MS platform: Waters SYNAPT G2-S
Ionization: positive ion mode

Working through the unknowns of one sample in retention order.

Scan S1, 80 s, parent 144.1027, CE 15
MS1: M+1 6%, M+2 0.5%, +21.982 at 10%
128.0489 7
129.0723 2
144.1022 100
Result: Tentative composition C7H14NO2+. A better scan would help confirm this.

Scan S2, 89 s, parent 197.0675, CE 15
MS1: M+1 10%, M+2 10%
111.0191 11 C4H3N2O2+ (loss of C3H6N2O)
118.9235 21
122.0614 25
125.0276 12
126.0898 25
126.9030 9
128.9655 14
129.9686 33
137.0741 30
142.0610 100 C5H8N3O2+ (loss of C2HNO)
143.0690 21
152.0466 19 C6H6N3O2+ (loss of CH3NO)
152.1850 13
153.0643 15
153.0831 15
156.0646 49
166.9844 14
169.0711 51 C6H9N4O2+ (loss of CO)
182.0415 9
197.0657 48 C7H9N4O3+ (precursor)
Result: Ion formula C7H9N4O3+; adduct and structure open. A better scan would help confirm this.
Candidates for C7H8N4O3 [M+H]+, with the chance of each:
  6,8-dihydroxy-3,7-dimethylpurin-2-one, Cn1c(=O)[nH]c(=O)c2c1[nH]c(=O)n2C (0.08)
  1,3-dimethyluric acid, Cn1c(=O)c2[nH]c(=O)[nH]c2n(C)c1=O (0.08)
  1,7-dimethyluric acid, Cn1c(=O)[nH]c2[nH]c(=O)n(C)c2c1=O (0.03)
  other (0.81)

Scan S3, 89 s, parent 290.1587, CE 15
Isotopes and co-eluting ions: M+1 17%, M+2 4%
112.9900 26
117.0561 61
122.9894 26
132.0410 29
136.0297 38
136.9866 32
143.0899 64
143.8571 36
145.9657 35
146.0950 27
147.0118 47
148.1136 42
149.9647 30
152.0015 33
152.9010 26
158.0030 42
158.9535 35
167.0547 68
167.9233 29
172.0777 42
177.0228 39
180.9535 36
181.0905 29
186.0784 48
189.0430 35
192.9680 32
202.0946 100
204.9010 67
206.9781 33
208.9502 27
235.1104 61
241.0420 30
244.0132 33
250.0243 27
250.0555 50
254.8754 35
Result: Tentative composition C13H24NO6+. A better scan would help confirm this. Some main peaks are unassigned, so the spectrum may be mixed.
